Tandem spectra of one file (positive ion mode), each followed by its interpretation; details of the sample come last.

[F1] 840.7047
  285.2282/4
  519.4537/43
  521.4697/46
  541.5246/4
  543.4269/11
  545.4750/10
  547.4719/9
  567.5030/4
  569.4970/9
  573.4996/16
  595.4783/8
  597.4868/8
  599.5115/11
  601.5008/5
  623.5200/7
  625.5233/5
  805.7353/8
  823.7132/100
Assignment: Tentative composition C53H94NO6+. This scan alone may not settle the call. Observed at 26.1 min.

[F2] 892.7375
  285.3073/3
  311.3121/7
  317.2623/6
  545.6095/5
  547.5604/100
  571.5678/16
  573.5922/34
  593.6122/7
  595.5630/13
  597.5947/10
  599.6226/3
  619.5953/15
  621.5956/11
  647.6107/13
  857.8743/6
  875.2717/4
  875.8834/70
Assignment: Tentative composition C57H98NO6+. This scan alone may not settle the call. Observed at 26.4 min.

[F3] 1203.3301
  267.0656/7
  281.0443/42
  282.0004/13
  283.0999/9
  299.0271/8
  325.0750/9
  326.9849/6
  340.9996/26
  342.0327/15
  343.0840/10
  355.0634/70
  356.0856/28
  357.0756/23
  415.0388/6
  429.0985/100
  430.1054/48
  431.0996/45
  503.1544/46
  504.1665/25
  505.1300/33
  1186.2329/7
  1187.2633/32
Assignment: Likely siloxane background ion. This scan alone may not settle the call. Observed at 25.9 min.

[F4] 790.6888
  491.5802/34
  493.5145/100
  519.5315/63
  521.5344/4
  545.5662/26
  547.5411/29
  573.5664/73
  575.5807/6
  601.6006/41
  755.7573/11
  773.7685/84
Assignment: Tentative composition C49H92NO6+. This scan alone may not settle the call. Observed at 26.1 min.

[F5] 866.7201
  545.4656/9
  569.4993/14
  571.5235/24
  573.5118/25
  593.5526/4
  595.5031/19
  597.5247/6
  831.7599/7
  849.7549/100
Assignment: Tentative composition C55H96NO6+. This scan alone may not settle the call. Much of the strong signal is not assigned to this ion. Observed at 26.1 min.

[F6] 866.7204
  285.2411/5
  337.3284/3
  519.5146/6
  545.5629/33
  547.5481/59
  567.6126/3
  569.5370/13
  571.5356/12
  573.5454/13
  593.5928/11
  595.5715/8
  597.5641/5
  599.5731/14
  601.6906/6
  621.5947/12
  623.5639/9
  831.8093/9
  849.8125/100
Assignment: Tentative composition C55H96NO6+. Observed at 26.2 min.

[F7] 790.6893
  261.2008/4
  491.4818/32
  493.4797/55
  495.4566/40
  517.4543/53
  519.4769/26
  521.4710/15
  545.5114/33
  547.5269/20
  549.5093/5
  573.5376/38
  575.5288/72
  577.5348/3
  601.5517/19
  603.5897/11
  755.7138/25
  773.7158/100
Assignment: Composition C49H92NO6+; not identified further. This scan alone may not settle the call. Observed at 26.3 min.

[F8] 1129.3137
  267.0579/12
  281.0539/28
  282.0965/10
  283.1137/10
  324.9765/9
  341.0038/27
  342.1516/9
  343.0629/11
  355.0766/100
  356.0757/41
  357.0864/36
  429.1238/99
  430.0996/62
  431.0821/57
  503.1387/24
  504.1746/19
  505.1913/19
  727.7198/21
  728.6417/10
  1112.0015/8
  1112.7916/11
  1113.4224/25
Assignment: Likely siloxane background ion. This scan alone may not settle the call. Observed at 25.5 min.

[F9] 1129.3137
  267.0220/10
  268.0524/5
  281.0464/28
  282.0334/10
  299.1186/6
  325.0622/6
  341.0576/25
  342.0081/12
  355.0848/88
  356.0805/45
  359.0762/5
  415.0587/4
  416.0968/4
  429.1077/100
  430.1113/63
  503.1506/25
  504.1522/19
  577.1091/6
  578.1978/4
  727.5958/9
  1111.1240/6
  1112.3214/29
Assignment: Likely siloxane background ion. This scan alone may not settle the call. Observed at 25.5 min.

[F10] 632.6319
  264.3072/69
  282.2950/6
  368.4047/5
  602.6351/16
  614.6210/100 C42H80NO+
Assignment: A weak lead: Cer 42:1;O2, C42H83NO3, [M+H-H2O]+. This scan alone may not settle the call. Observed at 25.4 min.

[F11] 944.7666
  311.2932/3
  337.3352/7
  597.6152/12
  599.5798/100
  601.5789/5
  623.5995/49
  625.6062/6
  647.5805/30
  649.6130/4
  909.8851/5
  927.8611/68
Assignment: Tentative composition C61H102NO6+. Observed at 26.5 min.

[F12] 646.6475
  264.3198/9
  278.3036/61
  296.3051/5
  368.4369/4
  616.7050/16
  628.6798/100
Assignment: Composition C43H84NO2+; not identified further. This scan alone may not settle the call. Much of the strong signal is not assigned to this ion. Observed at 25.6 min.

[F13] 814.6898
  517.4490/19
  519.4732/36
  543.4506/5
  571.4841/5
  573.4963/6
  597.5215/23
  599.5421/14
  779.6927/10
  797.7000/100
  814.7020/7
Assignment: Tentative composition C51H92NO6+. Much of the strong signal is not assigned to this ion. Observed at 25.8 min.

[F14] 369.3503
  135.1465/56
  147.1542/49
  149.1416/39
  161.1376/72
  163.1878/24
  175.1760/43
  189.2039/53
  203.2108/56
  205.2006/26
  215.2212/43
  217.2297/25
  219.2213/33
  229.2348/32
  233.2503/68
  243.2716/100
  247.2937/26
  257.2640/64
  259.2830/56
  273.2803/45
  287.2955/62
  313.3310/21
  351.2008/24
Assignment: Composition C27H45+; not identified further. This scan alone may not settle the call. Much of the strong signal is not assigned to this ion. Observed at 25.8 min.

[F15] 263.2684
  104.9919/4
  132.1380/100 C7H18NO+
Assignment: Tentative composition C14H35N2O2+. Observed at 25.5 min.

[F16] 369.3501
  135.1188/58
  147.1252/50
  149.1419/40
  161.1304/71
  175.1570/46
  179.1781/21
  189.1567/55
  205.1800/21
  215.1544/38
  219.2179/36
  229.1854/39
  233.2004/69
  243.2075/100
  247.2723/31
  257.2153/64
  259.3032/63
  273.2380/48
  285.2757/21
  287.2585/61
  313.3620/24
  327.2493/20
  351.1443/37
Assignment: Composition C27H45+; not identified further. This scan alone may not settle the call. Much of the strong signal is not assigned to this ion. Observed at 26.0 min.

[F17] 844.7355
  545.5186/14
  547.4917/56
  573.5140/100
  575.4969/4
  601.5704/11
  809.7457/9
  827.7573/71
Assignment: Tentative composition C53H98NO6+. Observed at 26.7 min.

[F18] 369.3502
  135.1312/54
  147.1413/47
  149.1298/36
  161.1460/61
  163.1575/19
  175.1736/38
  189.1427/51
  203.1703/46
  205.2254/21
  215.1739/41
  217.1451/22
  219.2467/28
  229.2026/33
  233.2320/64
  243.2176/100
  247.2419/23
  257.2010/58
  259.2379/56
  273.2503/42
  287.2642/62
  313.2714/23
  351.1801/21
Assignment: Composition C27H45+; not identified further. This scan alone may not settle the call. Much of the strong signal is not assigned to this ion. Observed at 25.4 min.

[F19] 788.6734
  184.0683/5
  489.3978/18
  491.4354/31
  493.4493/26
  517.4390/11
  519.4771/4
  543.4590/5 C32H63O6+
  545.4527/6
  571.4836/10
  573.4848/14 C37H65O4+
  599.5554/23
  601.5486/13
  753.6761/13
  771.6465/100 C49H87O6+
Assignment: Tentative composition C49H90NO6+. Observed at 25.7 min.

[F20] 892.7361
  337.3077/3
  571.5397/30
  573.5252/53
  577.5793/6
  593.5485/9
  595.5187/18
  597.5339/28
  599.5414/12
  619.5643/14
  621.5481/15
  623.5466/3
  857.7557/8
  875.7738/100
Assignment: Tentative composition C57H98NO6+. Observed at 26.3 min.

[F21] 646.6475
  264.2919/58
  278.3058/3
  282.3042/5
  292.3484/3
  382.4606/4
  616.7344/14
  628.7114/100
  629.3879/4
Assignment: Composition C43H84NO2+; not identified further. This scan alone may not settle the call. Much of the strong signal is not assigned to this ion. Observed at 25.8 min.

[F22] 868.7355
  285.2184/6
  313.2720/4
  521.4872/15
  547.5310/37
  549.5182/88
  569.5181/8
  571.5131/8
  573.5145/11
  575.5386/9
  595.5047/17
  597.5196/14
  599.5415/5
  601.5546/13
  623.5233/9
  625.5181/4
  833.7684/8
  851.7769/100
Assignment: Tentative composition C55H98NO6+. Much of the strong signal is not assigned to this ion. Observed at 26.8 min.

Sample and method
Mass spectrometer: LTQ Velos ETD
Study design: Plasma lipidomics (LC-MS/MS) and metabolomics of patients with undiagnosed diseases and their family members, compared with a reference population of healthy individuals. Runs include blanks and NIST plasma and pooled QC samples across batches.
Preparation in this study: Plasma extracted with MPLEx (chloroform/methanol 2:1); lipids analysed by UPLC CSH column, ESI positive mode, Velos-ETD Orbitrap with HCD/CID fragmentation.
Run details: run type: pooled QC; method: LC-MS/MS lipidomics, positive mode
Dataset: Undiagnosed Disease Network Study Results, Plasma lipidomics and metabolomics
